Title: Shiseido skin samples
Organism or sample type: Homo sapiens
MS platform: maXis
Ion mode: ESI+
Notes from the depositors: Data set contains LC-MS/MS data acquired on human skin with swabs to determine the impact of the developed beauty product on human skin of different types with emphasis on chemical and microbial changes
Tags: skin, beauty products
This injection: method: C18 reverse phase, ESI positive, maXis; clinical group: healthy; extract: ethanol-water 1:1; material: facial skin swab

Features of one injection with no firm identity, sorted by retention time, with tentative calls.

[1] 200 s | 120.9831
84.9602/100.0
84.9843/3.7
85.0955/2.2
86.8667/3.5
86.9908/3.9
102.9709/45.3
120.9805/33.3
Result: Reads as inorganic or metal-containing ion. This scan alone may not settle the call. Confidence 0.68.

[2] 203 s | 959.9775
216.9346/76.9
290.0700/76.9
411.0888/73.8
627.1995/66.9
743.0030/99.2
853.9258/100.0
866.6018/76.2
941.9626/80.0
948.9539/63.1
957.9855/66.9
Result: Losses from the precursor: H2O to 941.9626. No formula scored well. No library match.

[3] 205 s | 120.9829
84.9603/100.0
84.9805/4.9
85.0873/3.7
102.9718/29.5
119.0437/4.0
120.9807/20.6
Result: Reads as inorganic or metal-containing ion. This scan alone may not settle the call. Confidence 0.58.

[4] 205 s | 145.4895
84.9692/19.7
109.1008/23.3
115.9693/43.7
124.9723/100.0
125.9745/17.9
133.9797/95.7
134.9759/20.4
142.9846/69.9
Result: Reads as inorganic or metal-containing ion. Confidence 0.80.

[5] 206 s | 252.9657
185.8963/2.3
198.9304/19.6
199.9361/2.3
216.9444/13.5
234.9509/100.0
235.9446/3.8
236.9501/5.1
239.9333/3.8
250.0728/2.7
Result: Reads as inorganic or metal-containing ion. Confidence 0.80.

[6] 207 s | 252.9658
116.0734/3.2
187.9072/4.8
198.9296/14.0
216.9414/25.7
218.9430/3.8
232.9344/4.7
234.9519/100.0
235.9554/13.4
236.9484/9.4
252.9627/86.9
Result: Reads as inorganic or metal-containing ion. Confidence 0.80.

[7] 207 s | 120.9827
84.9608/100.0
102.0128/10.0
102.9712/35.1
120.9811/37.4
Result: Reads as inorganic or metal-containing ion. This scan alone may not settle the call. Confidence 0.74.

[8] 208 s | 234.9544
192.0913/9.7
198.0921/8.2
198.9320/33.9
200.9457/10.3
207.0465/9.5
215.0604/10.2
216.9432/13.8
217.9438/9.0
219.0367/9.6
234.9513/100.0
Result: Losses from the precursor: H2O to 216.9432, 2 H2O to 198.9320. No formula scored well. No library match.

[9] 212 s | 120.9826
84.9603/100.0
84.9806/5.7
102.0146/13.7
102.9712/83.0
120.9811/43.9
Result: Reads as inorganic or metal-containing ion. This scan alone may not settle the call. Confidence 0.77.

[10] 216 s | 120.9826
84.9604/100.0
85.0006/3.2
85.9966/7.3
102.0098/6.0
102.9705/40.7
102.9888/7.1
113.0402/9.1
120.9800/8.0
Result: Reads as inorganic or metal-containing ion. This scan alone may not settle the call. Confidence 0.69.

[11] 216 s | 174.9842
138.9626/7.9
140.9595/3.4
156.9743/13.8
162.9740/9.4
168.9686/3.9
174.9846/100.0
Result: Reads as inorganic or metal-containing ion. This scan alone may not settle the call. Confidence 0.78.

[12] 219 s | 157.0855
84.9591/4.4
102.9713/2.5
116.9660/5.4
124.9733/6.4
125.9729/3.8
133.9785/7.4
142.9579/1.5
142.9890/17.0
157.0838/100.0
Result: Reads as inorganic or metal-containing ion. Confidence 0.80.

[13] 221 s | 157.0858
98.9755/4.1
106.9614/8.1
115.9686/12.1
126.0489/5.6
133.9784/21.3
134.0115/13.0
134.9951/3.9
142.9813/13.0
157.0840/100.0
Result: Reads as inorganic or metal-containing ion. This scan alone may not settle the call. Confidence 0.74.

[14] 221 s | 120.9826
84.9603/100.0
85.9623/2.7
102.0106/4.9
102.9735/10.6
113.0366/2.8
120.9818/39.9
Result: Reads as inorganic or metal-containing ion. This scan alone may not settle the call. Confidence 0.76.

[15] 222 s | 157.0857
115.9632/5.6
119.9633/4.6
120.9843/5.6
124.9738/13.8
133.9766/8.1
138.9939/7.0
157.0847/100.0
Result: Reads as inorganic or metal-containing ion. Confidence 0.80.

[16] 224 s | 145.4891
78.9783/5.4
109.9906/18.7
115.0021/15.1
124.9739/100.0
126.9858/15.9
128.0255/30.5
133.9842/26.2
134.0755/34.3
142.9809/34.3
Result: Reads as inorganic or metal-containing ion. This scan alone may not settle the call. Confidence 0.61.

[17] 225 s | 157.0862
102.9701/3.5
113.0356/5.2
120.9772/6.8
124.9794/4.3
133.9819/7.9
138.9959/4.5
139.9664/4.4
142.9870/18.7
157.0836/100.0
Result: Reads as inorganic or metal-containing ion. Confidence 0.80.

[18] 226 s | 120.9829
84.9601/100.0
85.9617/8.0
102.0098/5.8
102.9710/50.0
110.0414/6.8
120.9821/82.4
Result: Reads as inorganic or metal-containing ion. This scan alone may not settle the call. Confidence 0.72.

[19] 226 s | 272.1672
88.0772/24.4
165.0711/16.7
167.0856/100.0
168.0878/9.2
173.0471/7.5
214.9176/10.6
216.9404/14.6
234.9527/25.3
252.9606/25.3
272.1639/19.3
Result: Likely Diphenhydramine-N-oxide, C[N+](C)([O-])CCOC(c1ccccc1)c1ccccc1 (C17H21NO2, [M+H]+). This scan alone may not settle the call. Confidence 0.81.
Candidates for C17H21NO2 [M+H]+, with the chance of each: Diphenhydramine-N-oxide, C[N+](C)([O-])CCOC(c1ccccc1)c1ccccc1: 81% | not listed: 19%
Annotated peaks: 88.0772: C4H10NO+ | 167.0856: C13H11+ | 272.1639: precursor

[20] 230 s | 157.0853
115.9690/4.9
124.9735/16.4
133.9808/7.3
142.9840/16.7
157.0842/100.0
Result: Best ion formula, uncertain: C6H14NaO3+. This scan alone may not settle the call.

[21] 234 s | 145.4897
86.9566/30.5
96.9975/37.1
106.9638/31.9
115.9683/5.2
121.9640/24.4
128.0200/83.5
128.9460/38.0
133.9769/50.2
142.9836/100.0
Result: Reads as inorganic or metal-containing ion. This scan alone may not settle the call. Confidence 0.75.

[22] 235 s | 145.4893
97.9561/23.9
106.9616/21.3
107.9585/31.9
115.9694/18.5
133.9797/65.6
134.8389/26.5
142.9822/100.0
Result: Reads as inorganic or metal-containing ion. Confidence 0.80.

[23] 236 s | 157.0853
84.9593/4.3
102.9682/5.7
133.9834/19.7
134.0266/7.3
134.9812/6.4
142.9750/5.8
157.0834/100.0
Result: Best ion formula, uncertain: C6H14NaO3+. This scan alone may not settle the call.

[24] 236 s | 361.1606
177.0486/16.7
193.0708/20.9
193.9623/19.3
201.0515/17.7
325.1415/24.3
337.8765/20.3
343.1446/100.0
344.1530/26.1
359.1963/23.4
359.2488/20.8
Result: Best ion formula, uncertain: C19H22FN2O4+. This scan alone may not settle the call.

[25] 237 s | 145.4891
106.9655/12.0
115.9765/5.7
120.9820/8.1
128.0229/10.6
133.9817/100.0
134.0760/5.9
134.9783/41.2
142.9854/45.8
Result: Reads as inorganic or metal-containing ion. Confidence 0.80.

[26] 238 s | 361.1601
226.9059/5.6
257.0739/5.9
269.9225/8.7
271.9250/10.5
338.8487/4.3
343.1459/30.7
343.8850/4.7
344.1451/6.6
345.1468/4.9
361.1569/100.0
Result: Best ion formula, uncertain: C19H22FN2O4+. This scan alone may not settle the call.

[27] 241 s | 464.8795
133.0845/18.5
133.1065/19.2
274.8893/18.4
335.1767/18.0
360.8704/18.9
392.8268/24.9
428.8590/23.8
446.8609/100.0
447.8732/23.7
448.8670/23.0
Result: Losses from the precursor: 2 H2O to 428.8590. No formula scored well. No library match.

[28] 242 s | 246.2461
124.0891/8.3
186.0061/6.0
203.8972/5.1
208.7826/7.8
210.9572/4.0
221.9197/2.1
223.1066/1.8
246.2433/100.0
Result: Best ion formula, uncertain: C14H32NO2+. This scan alone may not settle the call.

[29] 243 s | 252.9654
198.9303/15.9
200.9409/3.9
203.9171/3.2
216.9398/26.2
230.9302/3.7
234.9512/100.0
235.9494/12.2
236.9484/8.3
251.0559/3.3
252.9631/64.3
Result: Reads as inorganic or metal-containing ion. Confidence 0.80.

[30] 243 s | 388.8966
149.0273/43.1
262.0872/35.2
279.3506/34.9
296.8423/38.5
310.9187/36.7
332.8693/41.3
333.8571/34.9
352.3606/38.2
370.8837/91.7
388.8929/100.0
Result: Losses from the precursor: H2O to 370.8837. No formula scored well. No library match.

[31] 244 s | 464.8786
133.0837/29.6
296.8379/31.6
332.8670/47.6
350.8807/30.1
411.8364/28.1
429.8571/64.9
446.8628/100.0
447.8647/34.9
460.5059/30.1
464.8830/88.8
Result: No formula scored well. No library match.

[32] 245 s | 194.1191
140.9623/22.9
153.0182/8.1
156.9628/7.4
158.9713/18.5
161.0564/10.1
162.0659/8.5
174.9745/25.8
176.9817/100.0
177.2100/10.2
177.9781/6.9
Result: Best ion formula, uncertain: C11H16NO2+. Much of the strong signal is not assigned to this ion.

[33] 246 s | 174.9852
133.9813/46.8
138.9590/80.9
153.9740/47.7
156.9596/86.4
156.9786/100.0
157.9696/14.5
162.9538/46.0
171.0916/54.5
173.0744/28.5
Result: Reads as inorganic or metal-containing ion. This scan alone may not settle the call. Confidence 0.76.

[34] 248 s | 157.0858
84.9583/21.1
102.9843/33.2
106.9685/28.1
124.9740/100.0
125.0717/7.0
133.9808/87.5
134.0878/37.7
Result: Reads as inorganic or metal-containing ion. This scan alone may not settle the call. Confidence 0.72.
